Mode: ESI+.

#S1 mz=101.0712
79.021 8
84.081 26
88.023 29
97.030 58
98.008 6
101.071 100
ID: Ion formula probably C4H9N2O+. Retention 8.2 min.

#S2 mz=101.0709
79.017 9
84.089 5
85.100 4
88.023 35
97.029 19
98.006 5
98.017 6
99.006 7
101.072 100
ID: Ion C4H9N2O+, likely [M+H]+ of C4H8N2O; structure open. Retention 8.3 min.

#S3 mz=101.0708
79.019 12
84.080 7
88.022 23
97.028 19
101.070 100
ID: Ion formula probably C4H9N2O+. Retention 8.3 min.

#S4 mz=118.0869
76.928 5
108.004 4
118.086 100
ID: Ion formula probably C5H12NO2+. A better scan would help confirm this. Retention 8.3 min.

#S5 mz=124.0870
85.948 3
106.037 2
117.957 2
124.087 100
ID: Ion formula probably C6H10N3+. Retention 8.3 min.

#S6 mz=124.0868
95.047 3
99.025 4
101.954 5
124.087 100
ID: Ion formula probably C6H10N3+. Retention 8.3 min.

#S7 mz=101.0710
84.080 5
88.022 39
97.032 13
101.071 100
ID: Ion formula probably C4H9N2O+. Retention 8.3 min.

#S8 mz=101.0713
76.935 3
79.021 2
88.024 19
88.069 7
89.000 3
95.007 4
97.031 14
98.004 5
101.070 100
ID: Ion formula probably C4H9N2O+. A better scan would help confirm this. Retention 8.3 min.

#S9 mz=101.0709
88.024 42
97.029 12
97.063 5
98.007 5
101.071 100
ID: Ion formula probably C4H9N2O+. Retention 8.4 min.

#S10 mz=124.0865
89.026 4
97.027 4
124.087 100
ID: Ion formula probably C6H10N3+. A better scan would help confirm this. Retention 8.4 min.

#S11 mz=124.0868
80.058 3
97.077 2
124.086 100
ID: Composition C6H10N3+; not identified further. A better scan would help confirm this. Retention 8.4 min.

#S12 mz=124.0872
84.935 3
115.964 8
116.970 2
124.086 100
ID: Ion formula probably C6H10N3+. A better scan would help confirm this. Retention 8.4 min.

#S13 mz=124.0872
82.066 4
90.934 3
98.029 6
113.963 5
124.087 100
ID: Ion formula probably C6H10N3+. A better scan would help confirm this. Retention 8.4 min.

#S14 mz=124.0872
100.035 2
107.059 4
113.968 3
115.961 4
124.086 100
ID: Ion formula probably C6H10N3+. Retention 8.4 min.

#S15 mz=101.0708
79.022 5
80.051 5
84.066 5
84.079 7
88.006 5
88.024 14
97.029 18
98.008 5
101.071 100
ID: Ion formula probably C4H9N2O+. A better scan would help confirm this. Retention 8.4 min.

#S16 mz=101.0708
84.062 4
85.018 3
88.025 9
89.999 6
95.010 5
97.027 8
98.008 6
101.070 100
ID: Ion C4H9N2O+, likely [M+H]+ of C4H8N2O; structure open. Retention 8.4 min.

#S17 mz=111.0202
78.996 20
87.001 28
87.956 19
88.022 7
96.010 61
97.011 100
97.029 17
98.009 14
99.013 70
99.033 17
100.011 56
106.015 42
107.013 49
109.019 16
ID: Ion formula probably C2H8O3P+. A better scan would help confirm this. Some main peaks are unassigned, so the spectrum may be mixed. Retention 8.4 min.

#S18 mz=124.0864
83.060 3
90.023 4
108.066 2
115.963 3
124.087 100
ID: Ion formula probably C6H10N3+. Retention 8.5 min.

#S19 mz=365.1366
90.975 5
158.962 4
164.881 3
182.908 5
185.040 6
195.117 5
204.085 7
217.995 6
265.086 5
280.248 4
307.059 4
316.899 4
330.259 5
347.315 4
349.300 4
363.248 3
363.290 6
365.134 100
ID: Ion formula probably C20H22NaO5+. This ion alone may not settle the call. Retention 8.5 min.

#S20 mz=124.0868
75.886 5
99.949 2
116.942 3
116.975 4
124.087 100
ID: Ion C6H10N3+, likely [M+H]+ of C6H9N3; structure open. Retention 8.5 min.

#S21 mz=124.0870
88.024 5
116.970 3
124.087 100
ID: Ion formula probably C6H10N3+. A better scan would help confirm this. Retention 8.5 min.

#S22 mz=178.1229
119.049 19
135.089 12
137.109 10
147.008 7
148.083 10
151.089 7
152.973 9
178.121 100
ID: Composition C11H16NO+; not identified further. A better scan would help confirm this. Retention 8.5 min.

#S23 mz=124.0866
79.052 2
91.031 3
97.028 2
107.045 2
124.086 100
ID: Ion formula probably C6H10N3+. Retention 8.5 min.

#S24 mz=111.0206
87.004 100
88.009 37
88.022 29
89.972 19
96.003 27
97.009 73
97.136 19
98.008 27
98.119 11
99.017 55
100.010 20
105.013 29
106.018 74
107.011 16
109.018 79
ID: Ion formula probably C2H8O3P+. A better scan would help confirm this. Some main peaks are unassigned, so the spectrum may be mixed. Retention 8.6 min.

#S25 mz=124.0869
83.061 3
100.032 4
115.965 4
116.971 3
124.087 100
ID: Ion formula probably C6H10N3+. Retention 8.6 min.

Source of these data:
Instrument: maXis
Run type: blank
Title: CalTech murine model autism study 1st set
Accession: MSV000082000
